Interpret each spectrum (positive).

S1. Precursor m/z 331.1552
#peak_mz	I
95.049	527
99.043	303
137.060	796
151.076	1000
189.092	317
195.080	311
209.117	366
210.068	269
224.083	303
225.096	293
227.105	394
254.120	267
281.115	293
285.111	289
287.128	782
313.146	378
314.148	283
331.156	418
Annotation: C19H23O5+; most likely C19H22O5 as [M+H]+. No structure assigned. RT = 3.2 min.
Peak assignments: m/z 331.156 precursor; m/z 287.128 C17H19O4+; m/z 285.111 C17H17O4+; m/z 281.115 C18H17O3+; m/z 224.083 C15H12O2+•; m/z 210.068 C14H10O2+•; m/z 209.117 C12H17O3+; m/z 195.080 C14H11O+; m/z 189.092 C12H13O2+; m/z 151.076 C9H11O2+; m/z 137.060 C8H9O2+; m/z 95.049 C6H7O+
Possible structures for C19H22O5 [M+H]+ (probability): 0.05 Tetrahydrosappanone A Trimethyl Ether, COc1ccc2c(c1)OCC(Cc1ccc(OC)c(OC)c1)C2O; 0.05 Fragransol B, COc1cc(C2Oc3c(OC)cc(CCO)cc3C2C)ccc1O; 0.03 COc1cc(C2Oc3ccc(CCCO)cc3C2CO)ccc1O; 0.87 other

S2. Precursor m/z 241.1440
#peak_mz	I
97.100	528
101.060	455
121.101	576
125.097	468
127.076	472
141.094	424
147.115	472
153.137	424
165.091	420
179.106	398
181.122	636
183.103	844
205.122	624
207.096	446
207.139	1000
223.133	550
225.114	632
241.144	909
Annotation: Tentative composition C13H21O4+. A better scan would help confirm this. RT = 3.2 min

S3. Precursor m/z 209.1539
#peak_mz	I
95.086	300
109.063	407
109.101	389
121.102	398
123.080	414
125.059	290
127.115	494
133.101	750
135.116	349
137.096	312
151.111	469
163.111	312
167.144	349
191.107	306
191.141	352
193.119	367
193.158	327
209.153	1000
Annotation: C13H21O2+; most likely C13H20O2 as [M+H]+. No structure assigned. RT = 3.3 min

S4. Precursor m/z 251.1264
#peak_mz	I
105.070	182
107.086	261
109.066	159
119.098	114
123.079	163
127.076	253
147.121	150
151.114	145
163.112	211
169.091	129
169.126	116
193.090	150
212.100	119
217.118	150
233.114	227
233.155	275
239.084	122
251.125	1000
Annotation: Tentative composition C12H20NaO4+. A better scan would help confirm this. RT = 3.3 min

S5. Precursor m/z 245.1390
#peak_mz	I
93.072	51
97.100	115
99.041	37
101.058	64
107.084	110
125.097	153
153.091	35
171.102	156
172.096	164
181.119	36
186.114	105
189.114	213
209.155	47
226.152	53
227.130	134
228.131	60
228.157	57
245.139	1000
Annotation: Tentative composition C12H21O5+. RT = 3.3 min

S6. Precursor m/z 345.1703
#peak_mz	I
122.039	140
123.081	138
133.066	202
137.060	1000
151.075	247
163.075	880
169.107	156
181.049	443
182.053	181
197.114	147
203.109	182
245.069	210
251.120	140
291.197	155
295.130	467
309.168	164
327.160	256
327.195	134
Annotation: The ion is C20H25O5+. RT = 3.3 min

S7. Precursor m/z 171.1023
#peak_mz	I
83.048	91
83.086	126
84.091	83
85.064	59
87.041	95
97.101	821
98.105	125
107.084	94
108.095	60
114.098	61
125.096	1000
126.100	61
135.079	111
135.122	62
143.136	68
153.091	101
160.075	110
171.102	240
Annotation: The ion is C9H15O3+. A better scan would help confirm this. RT = 3.3 min.
Peak assignments: m/z 171.102 precursor; m/z 153.091 C9H13O2+; m/z 125.096 C8H13O+; m/z 97.101 C7H13+; m/z 85.064 C5H9O+; m/z 83.086 C6H11+; m/z 83.048 C5H7O+

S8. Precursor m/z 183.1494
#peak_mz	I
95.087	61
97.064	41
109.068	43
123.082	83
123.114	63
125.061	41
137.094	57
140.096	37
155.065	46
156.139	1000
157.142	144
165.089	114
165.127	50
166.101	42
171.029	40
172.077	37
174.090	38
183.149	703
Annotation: C10H19N2O+; most likely C10H18N2O as [M+H]+. No structure assigned. A better scan would help confirm this. RT = 3.3 min.
Peak assignments: m/z 183.149 precursor; m/z 156.139 C9H18NO+

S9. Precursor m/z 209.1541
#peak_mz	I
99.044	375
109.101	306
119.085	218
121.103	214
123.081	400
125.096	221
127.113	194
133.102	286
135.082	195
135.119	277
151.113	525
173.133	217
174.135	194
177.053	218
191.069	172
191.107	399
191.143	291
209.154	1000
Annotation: The ion is C13H21O2+. A better scan would help confirm this. RT = 3.3 min

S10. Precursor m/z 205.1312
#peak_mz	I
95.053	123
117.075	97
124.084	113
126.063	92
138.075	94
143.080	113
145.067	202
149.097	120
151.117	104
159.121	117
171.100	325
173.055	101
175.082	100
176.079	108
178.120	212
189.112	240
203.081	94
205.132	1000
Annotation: The ion is C10H18N2NaO+. Another ion of the same compound would help confirm this. RT = 3.3 min

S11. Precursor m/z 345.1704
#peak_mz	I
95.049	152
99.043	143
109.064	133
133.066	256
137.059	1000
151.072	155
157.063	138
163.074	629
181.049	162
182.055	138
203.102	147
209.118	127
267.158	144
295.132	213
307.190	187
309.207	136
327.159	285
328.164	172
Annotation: Likely Secoisolariciresinol, COc1cc(CC(CO)C(CO)Cc2ccc(O)c(OC)c2)ccc1O or a close isomer (C20H26O6, [M+H-H2O]+). RT = 3.4 min.
Peak assignments: m/z 327.159 C20H23O4+; m/z 295.132 C19H19O3+; m/z 209.118 C12H17O3+; m/z 181.049 C9H9O4+; m/z 163.074 C10H11O2+; m/z 137.059 C8H9O2+; m/z 133.066 C9H9O+; m/z 109.064 C7H9O+; m/z 99.043 C5H7O2+; m/z 95.049 C6H7O+
Possible structures (probability): 0.45 Secoisolariciresinol, COc1cc(CC(CO)C(CO)Cc2ccc(O)c(OC)c2)ccc1O as [M+H-H2O]+; 0.15 3,4-Divanillyltetrahydrofuran, COc1cc(CC2COCC2Cc2ccc(O)c(OC)c2)ccc1O as [M+H]+; 0.04 C=C(Cc1ccc(O)c(OC)c1)C(CO)Cc1ccc(O)c(OC)c1 as [M+H]+; 0.36 other

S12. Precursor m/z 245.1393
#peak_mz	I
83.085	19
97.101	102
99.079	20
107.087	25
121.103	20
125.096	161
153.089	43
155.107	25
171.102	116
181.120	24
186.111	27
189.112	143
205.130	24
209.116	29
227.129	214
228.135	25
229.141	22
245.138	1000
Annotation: The ion is C12H21O5+. RT = 3.4 min.
Peak assignments: m/z 245.138 precursor; m/z 227.129 C12H19O4+; m/z 209.116 C12H17O3+; m/z 189.112 C9H17O4+; m/z 171.102 C9H15O3+; m/z 155.107 C9H15O2+; m/z 125.096 C8H13O+; m/z 107.087 C8H11+; m/z 97.101 C7H13+; m/z 83.085 C6H11+

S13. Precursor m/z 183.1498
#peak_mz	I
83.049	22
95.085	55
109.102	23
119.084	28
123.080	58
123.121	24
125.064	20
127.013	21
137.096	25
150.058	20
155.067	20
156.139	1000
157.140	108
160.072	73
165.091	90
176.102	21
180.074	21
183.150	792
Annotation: C10H19N2O+; most likely C10H18N2O as [M+H]+. No structure assigned. A better scan would help confirm this. RT = 3.4 min.
Peak assignments: m/z 183.150 precursor; m/z 156.139 C9H18NO+; m/z 123.080 C8H11O+; m/z 95.085 C7H11+

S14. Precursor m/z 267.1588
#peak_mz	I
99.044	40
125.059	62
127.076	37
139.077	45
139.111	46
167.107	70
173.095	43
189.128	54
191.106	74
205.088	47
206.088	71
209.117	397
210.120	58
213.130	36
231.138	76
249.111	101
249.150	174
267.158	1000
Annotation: C15H23O4+; most likely C15H22O4 as [M+H]+. No structure assigned. RT = 3.4 min.
Peak assignments: m/z 267.158 precursor; m/z 249.150 C15H21O3+; m/z 231.138 C15H19O2+; m/z 209.117 C12H17O3+; m/z 191.106 C12H15O2+; m/z 189.128 C13H17O+; m/z 173.095 C12H13O+; m/z 167.107 C10H15O2+; m/z 127.076 C7H11O2+; m/z 125.059 C7H9O2+; m/z 99.044 C5H7O2+

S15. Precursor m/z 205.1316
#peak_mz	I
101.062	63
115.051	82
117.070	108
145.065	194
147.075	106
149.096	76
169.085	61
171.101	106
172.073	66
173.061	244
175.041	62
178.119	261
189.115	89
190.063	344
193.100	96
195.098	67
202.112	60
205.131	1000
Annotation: Tentative composition C10H18N2NaO+. Another ion of the same compound would help confirm this. RT = 3.4 min

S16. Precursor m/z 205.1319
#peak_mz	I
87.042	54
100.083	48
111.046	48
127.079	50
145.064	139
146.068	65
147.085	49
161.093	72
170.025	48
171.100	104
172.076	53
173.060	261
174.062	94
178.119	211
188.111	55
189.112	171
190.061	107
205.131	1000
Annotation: Tentative composition C10H18N2NaO+. A better scan would help confirm this. RT = 3.4 min

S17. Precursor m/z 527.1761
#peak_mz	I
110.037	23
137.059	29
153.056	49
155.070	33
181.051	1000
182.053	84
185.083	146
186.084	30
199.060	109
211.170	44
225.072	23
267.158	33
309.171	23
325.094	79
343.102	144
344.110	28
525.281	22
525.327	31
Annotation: The ion is C24H31O13+. A better scan would help confirm this. RT = 3.4 min

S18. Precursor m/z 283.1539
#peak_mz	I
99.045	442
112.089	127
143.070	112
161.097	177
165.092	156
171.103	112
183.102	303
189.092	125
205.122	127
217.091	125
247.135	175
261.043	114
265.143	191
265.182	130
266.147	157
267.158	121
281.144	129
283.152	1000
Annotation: C15H23O5+; most likely C15H22O5 as [M+H]+. No structure assigned. RT = 3.5 min

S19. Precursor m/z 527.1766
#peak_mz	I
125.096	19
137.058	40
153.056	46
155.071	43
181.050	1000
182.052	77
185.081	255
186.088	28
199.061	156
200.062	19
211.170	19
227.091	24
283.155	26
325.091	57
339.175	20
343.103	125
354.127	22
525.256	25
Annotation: [M+H]+ of C24H30O13; a weak lead is COc1cc(C(=O)OCC2OC(Oc3cc(OC)c(OC)c(OC)c3)C(O)C(O)C2O)cc(OC)c1O or something close to it. Class: Tannins. RT = 3.5 min.
Peak assignments: m/z 343.103 C15H19O9+; m/z 325.091 C15H17O8+; m/z 199.061 C9H11O5+; m/z 185.081 C9H13O4+; m/z 181.050 C9H9O4+; m/z 155.071 C8H11O3+
Possible structures for C24H30O13 [M+H]+ (probability): 0.12 COc1cc(C(=O)OCC2OC(Oc3cc(OC)c(OC)c(OC)c3)C(O)C(O)C2O)cc(OC)c1O; 0.04 COc1cc(OC)c(OC2OC(COC(=O)c3cc(OC)c(O)c(OC)c3)C(O)C(O)C2O)c(OC)c1 (in silico); 0.84 other

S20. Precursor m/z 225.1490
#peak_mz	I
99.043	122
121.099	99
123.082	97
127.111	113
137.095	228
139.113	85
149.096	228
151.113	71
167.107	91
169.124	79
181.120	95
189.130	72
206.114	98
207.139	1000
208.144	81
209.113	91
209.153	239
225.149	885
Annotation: C13H21O3+; most likely C13H20O3 as [M+H]+. No structure assigned. RT = 3.5 min.
Peak assignments: m/z 225.149 precursor; m/z 207.139 C13H19O2+; m/z 167.107 C10H15O2+; m/z 149.096 C10H13O+; m/z 139.113 C9H15O+; m/z 127.111 C8H15O+; m/z 99.043 C5H7O2+

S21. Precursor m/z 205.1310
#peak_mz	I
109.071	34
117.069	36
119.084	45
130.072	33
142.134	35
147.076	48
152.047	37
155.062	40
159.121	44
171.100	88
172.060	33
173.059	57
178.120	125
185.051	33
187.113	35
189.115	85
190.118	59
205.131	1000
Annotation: Tentative composition C10H18N2NaO+. A better scan would help confirm this. RT = 3.5 min

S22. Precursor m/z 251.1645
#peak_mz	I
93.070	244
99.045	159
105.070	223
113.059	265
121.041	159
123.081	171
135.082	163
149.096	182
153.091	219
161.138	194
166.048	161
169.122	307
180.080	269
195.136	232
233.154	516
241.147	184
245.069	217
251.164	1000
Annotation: The ion is C15H23O3+. RT = 3.5 min

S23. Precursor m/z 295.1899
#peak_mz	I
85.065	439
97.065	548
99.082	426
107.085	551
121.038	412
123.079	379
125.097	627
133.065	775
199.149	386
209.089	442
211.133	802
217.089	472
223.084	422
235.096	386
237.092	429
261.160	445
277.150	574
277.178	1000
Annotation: The ion is C17H27O4+. RT = 3.5 min

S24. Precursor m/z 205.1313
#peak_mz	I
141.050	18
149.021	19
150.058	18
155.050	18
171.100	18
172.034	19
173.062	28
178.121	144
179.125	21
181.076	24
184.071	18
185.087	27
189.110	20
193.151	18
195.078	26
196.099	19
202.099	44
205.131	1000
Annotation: The ion is C10H18N2NaO+. A better scan would help confirm this. RT = 3.5 min

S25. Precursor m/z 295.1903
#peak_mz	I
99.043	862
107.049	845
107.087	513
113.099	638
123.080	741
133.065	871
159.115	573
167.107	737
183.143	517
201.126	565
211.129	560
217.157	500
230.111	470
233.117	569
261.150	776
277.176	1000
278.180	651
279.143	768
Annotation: The ion is C17H27O4+. RT = 3.5 min

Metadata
Listed for the study as a whole: Homo sapiens, environmental samples
MS platform: maXis
Preparation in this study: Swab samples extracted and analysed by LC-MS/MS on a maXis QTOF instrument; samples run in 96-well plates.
This injection: material: house wall surface
Study: Amazon skin and environmental samples
Keywords: Amazon, skin, environment
Repository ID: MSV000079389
